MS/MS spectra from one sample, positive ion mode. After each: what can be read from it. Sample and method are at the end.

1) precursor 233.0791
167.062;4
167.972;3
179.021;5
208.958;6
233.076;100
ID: Tentative composition C11H14NaO4+. This ion alone may not settle the call. Elutes at 47 s.

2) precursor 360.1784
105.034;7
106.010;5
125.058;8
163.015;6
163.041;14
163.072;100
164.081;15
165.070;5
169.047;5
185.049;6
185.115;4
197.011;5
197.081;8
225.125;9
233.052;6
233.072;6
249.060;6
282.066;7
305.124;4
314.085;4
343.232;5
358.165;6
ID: The ion is C20H26NO5+. A better scan would help confirm this. Much of the strong signal is not assigned to this ion. Elutes at 55 s.

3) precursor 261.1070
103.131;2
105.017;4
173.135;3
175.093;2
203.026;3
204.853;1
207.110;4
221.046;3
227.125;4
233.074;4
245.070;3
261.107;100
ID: Tentative composition C13H18NaO4+. This ion alone may not settle the call. Elutes at 50 s.

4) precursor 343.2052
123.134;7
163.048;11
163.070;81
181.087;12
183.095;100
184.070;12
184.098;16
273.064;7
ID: Tentative composition C16H32NaO6+. A better scan would help confirm this. Much of the strong signal is not assigned to this ion. Elutes at 84 s.

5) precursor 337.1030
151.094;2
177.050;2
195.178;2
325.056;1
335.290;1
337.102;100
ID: The ion is C18H18NaO5+. This ion alone may not settle the call. Elutes at 70 s.

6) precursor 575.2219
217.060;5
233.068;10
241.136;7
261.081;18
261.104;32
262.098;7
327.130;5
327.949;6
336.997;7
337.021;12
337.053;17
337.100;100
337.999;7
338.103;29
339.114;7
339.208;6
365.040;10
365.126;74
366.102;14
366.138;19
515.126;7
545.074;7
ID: Tentative composition C31H36NaO9+. A better scan would help confirm this. Much of the strong signal is not assigned to this ion. Elutes at 55 s.

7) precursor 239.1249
85.091;17
103.077;12 = C5H11O2+
105.016;10
105.032;9 = C7H5O+
117.092;33 = C6H13O2+
163.074;100 = C10H11O2+ loss of C3H8O2
164.060;12
177.063;11
221.069;6
223.079;10
ID: Likely formula C13H18O4 ([M+H]+, ion C13H19O4+). Class: Benzene and substituted derivatives. Confidence 0.86. Elutes at 53 s.
Possible structures for C13H18O4 [M+H]+ (probability): 1-(2-hydroxypropoxy)propan-2-yl benzoate, CC(O)COCC(C)OC(=O)c1ccccc1 0.36 | 1-(1-hydroxypropan-2-yloxy)propan-2-yl benzoate, CC(CO)OCC(C)OC(=O)c1ccccc1 0.07 | something else 0.57

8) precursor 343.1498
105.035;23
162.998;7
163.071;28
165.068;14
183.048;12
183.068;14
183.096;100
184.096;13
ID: Tentative composition C20H23O5+. A better scan would help confirm this. Much of the strong signal is not assigned to this ion. Elutes at 82 s.

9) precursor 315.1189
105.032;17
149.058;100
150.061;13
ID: The ion is C18H19O5+. A better scan would help confirm this. Much of the strong signal is not assigned to this ion. Elutes at 48 s.

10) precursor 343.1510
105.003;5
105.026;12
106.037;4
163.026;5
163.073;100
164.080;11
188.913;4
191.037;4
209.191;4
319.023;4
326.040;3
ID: The ion is C20H23O5+. A better scan would help confirm this. Much of the strong signal is not assigned to this ion. Elutes at 50 s.

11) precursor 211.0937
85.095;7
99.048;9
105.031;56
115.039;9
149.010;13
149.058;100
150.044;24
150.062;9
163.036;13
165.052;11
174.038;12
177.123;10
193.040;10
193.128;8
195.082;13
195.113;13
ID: The ion is C11H15O4+. A better scan would help confirm this. Much of the strong signal is not assigned to this ion. Elutes at 52 s.

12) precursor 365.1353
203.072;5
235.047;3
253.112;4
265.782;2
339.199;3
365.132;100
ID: Tentative composition C20H22NaO5+. A better scan would help confirm this. Elutes at 79 s.

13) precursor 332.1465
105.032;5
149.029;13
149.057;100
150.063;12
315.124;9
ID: Tentative composition C18H22NO5+. A better scan would help confirm this. Much of the strong signal is not assigned to this ion. Elutes at 51 s.

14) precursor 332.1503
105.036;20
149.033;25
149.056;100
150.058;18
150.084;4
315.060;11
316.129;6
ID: The ion is C18H22NO5+. A better scan would help confirm this. Much of the strong signal is not assigned to this ion. Elutes at 87 s.

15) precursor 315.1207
105.029;12
106.014;14
149.025;21 = C8H5O3+
149.059;100 = C9H9O2+
150.035;5
150.062;13
221.220;8
239.239;9
245.104;8
313.198;9
ID: Tentatively Diethylene glycol dibenzoate, O=C(OCCOCCOC(=O)c1ccccc1)c1ccccc1 (C18H18O5, [M+H]+). A better scan would help confirm this. Confidence 0.63. Elutes at 78 s.
Possible structures for C18H18O5 [M+H]+ (probability): Diethylene glycol dibenzoate, O=C(OCCOCCOC(=O)c1ccccc1)c1ccccc1 0.63 | something else 0.37

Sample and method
Species: Homo sapiens
Mass spectrometer: maXis
This injection: material: skin swab; method: reverse phase C18, positive ESI, maXis II; treatment: decomposition of donor body outdoors; extract: 80% methanol; clinical group: deceased
Study: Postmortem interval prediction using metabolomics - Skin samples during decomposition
